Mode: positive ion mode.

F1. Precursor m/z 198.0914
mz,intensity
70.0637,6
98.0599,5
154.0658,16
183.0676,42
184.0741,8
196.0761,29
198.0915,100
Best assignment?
Likely formula C13H11NO ([M+H]+, ion C13H12NO+). Estimated probability 0.85. Retention time: 9.3 min.
Peaks:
  m/z 98.0599 C5H8NO+ (C8H4 lost)
  m/z 154.0658 C11H8N+ (C2H4O lost)
  m/z 183.0676 C12H9NO+•
  m/z 198.0915 precursor
Possible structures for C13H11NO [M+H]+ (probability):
  2,10-dihydro-1H-acridin-9-one, O=c1c2c([nH]c3ccccc13)C=CCC2 (0.09)
  3-methyl-9H-carbazol-2-ol, Cc1cc2c(cc1O)[nH]c1ccccc12 (0.03)
  something else (0.88)

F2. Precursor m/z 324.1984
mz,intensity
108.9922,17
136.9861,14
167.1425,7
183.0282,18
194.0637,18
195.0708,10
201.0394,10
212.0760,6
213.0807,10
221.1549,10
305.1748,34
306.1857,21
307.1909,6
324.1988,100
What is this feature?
Ion formula probably C18H30NO2S+. A better scan would help confirm this. Retention time: 9.4 min.

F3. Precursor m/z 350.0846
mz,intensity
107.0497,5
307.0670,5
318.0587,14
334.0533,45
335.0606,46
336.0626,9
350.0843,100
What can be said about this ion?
Likely formula C20H15NO3S ([M+H]+, ion C20H16NO3S+). Estimated probability 0.72. Retention time: 9.5 min.
Peaks:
  m/z 107.0497 C7H7O+
  m/z 307.0670 C18H13NO2S+•
  m/z 318.0587 C19H12NO2S+ (CH4O lost)
  m/z 334.0533 C19H12NO3S+ (CH4 lost)
  m/z 335.0606 C19H13NO3S+•
  m/z 350.0843 precursor

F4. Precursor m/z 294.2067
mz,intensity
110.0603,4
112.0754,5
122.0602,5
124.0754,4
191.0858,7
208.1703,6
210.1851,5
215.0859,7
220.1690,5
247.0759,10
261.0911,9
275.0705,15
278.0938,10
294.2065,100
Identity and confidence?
Fragments with one fitting formula: 124.0754 C7H10NO+, 122.0602 C7H8NO+, 112.0754 C6H10NO+, 110.0603 C6H8NO+. Retention time: 9.5 min.

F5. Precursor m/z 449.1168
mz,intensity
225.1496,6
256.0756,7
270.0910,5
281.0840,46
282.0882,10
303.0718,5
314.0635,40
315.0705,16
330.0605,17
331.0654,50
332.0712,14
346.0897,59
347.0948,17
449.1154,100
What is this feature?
Ion formula probably C24H21N2O5S+. Estimated probability 0.70. Retention time: 9.6 min.
Peaks:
  m/z 256.0756 C18H10NO+ (C6H11NO4S lost)
  m/z 270.0910 C19H12NO+ (C5H9NO4S lost)
  m/z 314.0635 C20H12NOS+ (C4H9NO4 lost)
  m/z 315.0705 C20H13NOS+•
  m/z 331.0654 C20H13NO2S+•
  m/z 346.0897 C21H16NO2S+ (C3H5NO3 lost)
  m/z 449.1154 precursor

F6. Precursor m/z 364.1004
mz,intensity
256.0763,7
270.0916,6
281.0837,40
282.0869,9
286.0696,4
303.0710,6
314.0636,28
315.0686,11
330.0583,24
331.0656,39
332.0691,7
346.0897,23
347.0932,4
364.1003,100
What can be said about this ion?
Likely formula C21H17NO3S ([M+H]+, ion C21H18NO3S+). Estimated probability 0.78. Retention time: 9.6 min.
Peaks:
  m/z 256.0763 C18H10NO+ (C3H8O2S lost)
  m/z 270.0916 C19H12NO+ (C2H6O2S lost)
  m/z 281.0837 C20H11NO+•
  m/z 303.0710 C19H13NOS+•
  m/z 314.0636 C20H12NOS+ (CH6O2 lost)
  m/z 330.0583 C20H12NO2S+ (CH6O lost)
  m/z 331.0656 C20H13NO2S+•
  m/z 346.0897 C21H16NO2S+ (H2O lost)
  m/z 364.1003 precursor

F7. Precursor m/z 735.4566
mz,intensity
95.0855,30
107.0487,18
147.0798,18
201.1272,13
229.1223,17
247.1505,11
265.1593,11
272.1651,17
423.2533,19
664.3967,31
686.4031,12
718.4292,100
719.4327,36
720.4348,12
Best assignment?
Mass differences fit NH3 to 718.4292. Fragments with one fitting formula: 107.0487 C7H7O+, 95.0855 C7H11+. Retention time: 9.7 min.

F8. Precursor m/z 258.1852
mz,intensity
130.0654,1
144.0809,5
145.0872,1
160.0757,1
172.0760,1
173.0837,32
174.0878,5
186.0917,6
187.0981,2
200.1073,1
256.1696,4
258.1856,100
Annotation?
[M+H]+ of C17H23NO, probably HMHQ, CCCCCCCc1[nH]c2ccccc2c(=O)c1C. Likely class: Quinolines and derivatives. Estimated probability 0.83. Retention time: 9.8 min.
Peaks:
  m/z 144.0809 C10H10N+ (C7H14O lost)
  m/z 173.0837 C11H11NO+•
  m/z 186.0917 C12H12NO+ (piece *CCc1[nH]c2ccccc2c(=O)c1C)
  m/z 258.1856 precursor
Possible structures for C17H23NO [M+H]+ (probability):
  HMHQ, CCCCCCCc1[nH]c2ccccc2c(=O)c1C (0.83)
  something else (0.17)

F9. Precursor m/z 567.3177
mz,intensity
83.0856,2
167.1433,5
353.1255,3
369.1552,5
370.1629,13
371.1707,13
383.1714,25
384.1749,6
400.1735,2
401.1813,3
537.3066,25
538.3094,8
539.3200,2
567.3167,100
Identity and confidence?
Mass differences fit CH2O to 537.3066. Fragments with one fitting formula: 167.1433 C11H19O+, 83.0856 C6H11+. Retention time: 9.8 min.

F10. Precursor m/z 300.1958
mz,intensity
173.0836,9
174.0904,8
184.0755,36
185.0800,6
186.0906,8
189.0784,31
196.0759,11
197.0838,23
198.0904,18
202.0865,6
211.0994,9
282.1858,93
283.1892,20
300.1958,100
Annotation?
Mass differences fit H2O to 282.1858. Formula candidates: C19H26NO2+ (58% of fragment height). Top candidate: [M+H]+ of C19H25NO2. Under C19H26NO2+: main product ions: 282.1858 C19H24NO+, 202.0865 C12H12NO2+, 198.0904 C13H12NO+, 186.0906 C12H12NO+, 184.0755 C12H10NO+, 174.0904 C11H12NO+. Retention time: 9.8 min.

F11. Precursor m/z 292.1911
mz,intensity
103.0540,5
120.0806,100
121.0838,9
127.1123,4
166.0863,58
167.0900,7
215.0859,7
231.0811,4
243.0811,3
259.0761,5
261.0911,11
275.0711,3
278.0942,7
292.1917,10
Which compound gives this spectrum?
Tentatively Phe-C8:0, CCCCCCCC(=O)NC(Cc1ccccc1)C(=O)O (C17H25NO3, [M+H]+). Likely class: Carboxylic acids and derivatives. Estimated probability 0.68. Retention time: 9.8 min.
Peaks:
  m/z 103.0540 C8H7+ (C9H19NO3 lost)
  m/z 120.0806 C8H10N+ (C9H16O3 lost)
  m/z 166.0863 C9H12NO2+ (C8H14O lost)
  m/z 292.1917 precursor
Possible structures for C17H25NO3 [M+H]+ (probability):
  Phe-C8:0, CCCCCCCC(=O)NC(Cc1ccccc1)C(=O)O (0.68)
  something else (0.32)

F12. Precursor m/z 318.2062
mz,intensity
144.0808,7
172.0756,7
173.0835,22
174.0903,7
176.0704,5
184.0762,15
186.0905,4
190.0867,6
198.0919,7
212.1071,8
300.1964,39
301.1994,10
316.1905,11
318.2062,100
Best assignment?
Mass differences fit H2O to 300.1964. Formula candidates: C19H28NO3+ (55% of fragment height). Top candidate: [M+H]+ of C19H27NO3. Under C19H28NO3+: peaks explained: 300.1964 C19H26NO2+, 190.0867 C11H12NO2+, 186.0905 C12H12NO+, 176.0704 C10H10NO2+, 172.0756 C11H10NO+, 144.0808 C10H10N+. Retention time: 9.8 min.

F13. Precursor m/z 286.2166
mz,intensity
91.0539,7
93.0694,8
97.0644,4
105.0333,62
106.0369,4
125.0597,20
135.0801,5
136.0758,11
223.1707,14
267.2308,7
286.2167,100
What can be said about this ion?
Ion formula probably C19H28NO+. Estimated probability 0.56. Retention time: 9.8 min.
Peaks:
  m/z 91.0539 C7H7+ (C12H21NO lost)
  m/z 93.0694 C7H9+ (C12H19NO lost)
  m/z 97.0644 C6H9O+ (C13H19N lost)
  m/z 105.0333 C7H5O+ (C12H23N lost)
  m/z 135.0801 C9H11O+ (C10H17N lost)
  m/z 136.0758 C8H10NO+ (C11H18 lost)
  m/z 286.2167 precursor

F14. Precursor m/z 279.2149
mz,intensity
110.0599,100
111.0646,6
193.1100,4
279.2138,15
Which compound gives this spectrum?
Ion formula probably C17H28NO2+. What was isolated is the M+1 isotope of that ion. Estimated probability 0.65. Retention time: 9.8 min.

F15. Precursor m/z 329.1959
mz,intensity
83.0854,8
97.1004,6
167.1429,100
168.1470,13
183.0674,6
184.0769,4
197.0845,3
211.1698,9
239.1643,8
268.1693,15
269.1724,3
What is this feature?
Mass differences fit C6H10O5 to 167.1429. Formula candidates: C17H29O6+ (50% of fragment height). Top candidate: [M+H]+ of C17H28O6. Under C17H29O6+: peaks explained: 239.1643 C14H23O3+, 211.1698 C13H23O2+, 167.1429 C11H19O+, 97.1004 C7H13+, 83.0854 C6H11+. Retention time: 10.2 min.

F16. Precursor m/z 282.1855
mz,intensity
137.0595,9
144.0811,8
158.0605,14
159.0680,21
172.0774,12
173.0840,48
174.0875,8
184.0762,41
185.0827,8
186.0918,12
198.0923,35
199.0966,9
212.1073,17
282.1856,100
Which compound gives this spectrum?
Fragments with one fitting formula: 144.0811 C10H10N+. Retention time: 10.2 min.

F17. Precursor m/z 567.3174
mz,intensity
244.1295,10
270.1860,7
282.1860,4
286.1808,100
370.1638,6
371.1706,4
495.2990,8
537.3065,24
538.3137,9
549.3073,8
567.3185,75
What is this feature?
Mass differences fit CH2O to 537.3065. Formula candidates: C31H43N4O6+ (100% of fragment height). Retention time: 10.2 min.

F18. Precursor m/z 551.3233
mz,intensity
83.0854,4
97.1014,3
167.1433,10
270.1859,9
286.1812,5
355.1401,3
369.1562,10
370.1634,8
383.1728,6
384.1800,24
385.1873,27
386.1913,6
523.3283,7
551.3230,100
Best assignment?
Mass differences fit CO to 523.3283. Fragments with one fitting formula: 167.1433 C11H19O+, 97.1014 C7H13+, 83.0854 C6H11+. Formula candidates: C31H43N4O5+ (86% of fragment height). Retention time: 10.3 min.

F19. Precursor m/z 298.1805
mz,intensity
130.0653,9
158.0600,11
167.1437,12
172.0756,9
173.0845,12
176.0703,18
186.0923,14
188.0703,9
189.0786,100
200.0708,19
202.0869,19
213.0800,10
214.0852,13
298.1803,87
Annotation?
Ion formula probably C19H24NO2+. Estimated probability 0.73. Retention time: 10.3 min.
Peaks:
  m/z 130.0653 C9H8N+ (C10H16O2 lost)
  m/z 158.0600 C10H8NO+ (C9H16O lost)
  m/z 167.1437 C11H19O+ (C8H5NO lost)
  m/z 172.0756 C11H10NO+ (C8H14O lost)
  m/z 173.0845 C11H11NO+•
  m/z 176.0703 C10H10NO2+ (C9H14 lost)
  m/z 186.0923 C12H12NO+ (C7H12O lost)
  m/z 188.0703 C11H10NO2+ (C8H14 lost)
  m/z 189.0786 C11H11NO2+•
  m/z 200.0708 C12H10NO2+ (C7H14 lost)
  m/z 202.0869 C12H12NO2+ (C7H12 lost)
  m/z 298.1803 precursor

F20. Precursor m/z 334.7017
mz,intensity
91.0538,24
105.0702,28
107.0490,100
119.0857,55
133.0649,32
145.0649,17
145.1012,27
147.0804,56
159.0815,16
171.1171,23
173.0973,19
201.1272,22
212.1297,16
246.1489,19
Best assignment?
Fragments with one fitting formula: 119.0857 C9H11+, 107.0490 C7H7O+, 105.0702 C8H9+, 91.0538 C7H7+. Often a marker: 91.0538 (benzyl or tropylium); isomers are possible. Retention time: 10.4 min.

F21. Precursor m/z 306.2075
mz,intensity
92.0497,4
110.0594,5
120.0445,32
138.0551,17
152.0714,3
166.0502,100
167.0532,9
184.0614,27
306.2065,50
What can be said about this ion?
Ion formula probably C18H28NO3+. Estimated probability 0.76. Retention time: 10.4 min.
Peaks:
  m/z 92.0497 C6H6N+
  m/z 110.0594 C6H8NO+ (C12H20O2 lost)
  m/z 120.0445 C7H6NO+ (C11H22O2 lost)
  m/z 138.0551 C7H8NO2+ (C11H20O lost)
  m/z 166.0502 C8H8NO3+ (C10H20 lost)
  m/z 306.2065 precursor

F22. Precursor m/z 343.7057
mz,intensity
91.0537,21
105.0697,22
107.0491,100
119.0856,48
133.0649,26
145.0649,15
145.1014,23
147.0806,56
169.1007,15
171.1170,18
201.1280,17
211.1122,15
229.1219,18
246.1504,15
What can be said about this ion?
Fragments with one fitting formula: 119.0856 C9H11+, 107.0491 C7H7O+, 105.0697 C8H9+, 91.0537 C7H7+. Often a marker: 91.0537 (benzyl or tropylium); isomers are possible. Retention time: 10.4 min.

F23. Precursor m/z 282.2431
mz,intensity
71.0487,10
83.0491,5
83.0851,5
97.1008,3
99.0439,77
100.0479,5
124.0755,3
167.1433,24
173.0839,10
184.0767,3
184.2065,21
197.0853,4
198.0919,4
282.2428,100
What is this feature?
Ion formula probably C17H32NO2+. Estimated probability 0.87. Retention time: 10.5 min.
Peaks:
  m/z 71.0487 C4H7O+
  m/z 83.0491 C5H7O+ (C12H25NO lost)
  m/z 83.0851 C6H11+ (C11H21NO2 lost)
  m/z 97.1008 C7H13+ (C10H19NO2 lost)
  m/z 99.0439 C5H7O2+ (C12H25N lost)
  m/z 167.1433 C11H19O+ (C6H13NO lost)
  m/z 184.2065 C12H26N+ (C5H6O2 lost)
  m/z 282.2428 precursor

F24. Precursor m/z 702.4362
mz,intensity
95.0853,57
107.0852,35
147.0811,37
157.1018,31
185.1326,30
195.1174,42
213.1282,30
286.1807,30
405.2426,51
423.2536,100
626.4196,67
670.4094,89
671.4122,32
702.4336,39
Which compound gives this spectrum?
Mass differences fit CH4O to 670.4094. Fragments with one fitting formula: 107.0852 C8H11+, 95.0853 C7H11+. Retention time: 10.5 min.

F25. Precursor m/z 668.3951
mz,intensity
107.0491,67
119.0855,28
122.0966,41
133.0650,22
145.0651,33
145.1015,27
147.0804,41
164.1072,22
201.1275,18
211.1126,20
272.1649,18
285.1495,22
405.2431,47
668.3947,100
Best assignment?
Formula candidates: C42H54NO6+ (95% of fragment height). Top candidate: [M+H]+ of C42H53NO6. Under C42H54NO6+: fragment formulas: 405.2431 C27H33O3+, 285.1495 C18H21O3+, 272.1649 C17H22NO2+, 211.1126 C15H15O+, 201.1275 C14H17O+, 164.1072 C10H14NO+, 147.0804 C10H11O+, 145.1015 C11H13+, 145.0651 C10H9O+, 133.0650 C9H9O+, 122.0966 C8H12N+, 119.0855 C9H11+, 107.0491 C7H7O+. Retention time: 10.6 min.

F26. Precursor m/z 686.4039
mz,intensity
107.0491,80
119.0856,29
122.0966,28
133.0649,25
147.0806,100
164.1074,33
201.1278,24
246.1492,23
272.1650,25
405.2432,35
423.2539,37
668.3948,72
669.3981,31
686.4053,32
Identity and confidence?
Mass differences fit H2O to 668.3948. Fragments with one fitting formula: 164.1074 C10H14NO+, 122.0966 C8H12N+, 119.0856 C9H11+, 107.0491 C7H7O+. Formula candidates: C42H56NO7+ (95% of fragment height). Retention time: 10.6 min.

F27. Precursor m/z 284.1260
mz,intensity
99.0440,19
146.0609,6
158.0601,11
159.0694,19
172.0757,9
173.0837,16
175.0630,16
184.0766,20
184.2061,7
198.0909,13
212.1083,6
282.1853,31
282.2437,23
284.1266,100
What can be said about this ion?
Probably not a sample metabolite as such: calcium adduct ion, CaC8H24N2O6+. Estimated probability 0.52. Retention time: 10.7 min.

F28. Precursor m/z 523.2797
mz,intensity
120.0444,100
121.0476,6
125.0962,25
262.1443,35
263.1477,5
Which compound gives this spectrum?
Ion formula probably C30H39N2O6+. Likely class: Benzene and substituted derivatives. Estimated probability 0.80. Retention time: 10.7 min.
Peaks:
  m/z 120.0444 C7H6NO+
  m/z 125.0962 C8H13O+
  m/z 262.1443 C15H20NO3+

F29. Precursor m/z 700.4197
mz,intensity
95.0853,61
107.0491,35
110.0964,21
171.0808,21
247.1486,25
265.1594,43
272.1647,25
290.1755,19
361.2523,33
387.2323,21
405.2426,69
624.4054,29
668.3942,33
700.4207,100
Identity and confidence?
Mass differences fit CH4O to 668.3942. Fragments with one fitting formula: 110.0964 C7H12N+, 107.0491 C7H7O+, 95.0853 C7H11+. Formula candidates: C43H58NO7+ (96% of fragment height). Retention time: 10.8 min.

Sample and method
Species: Burkholderia thailandensis
Acquired on: impact II
Material: bacterial culture extract
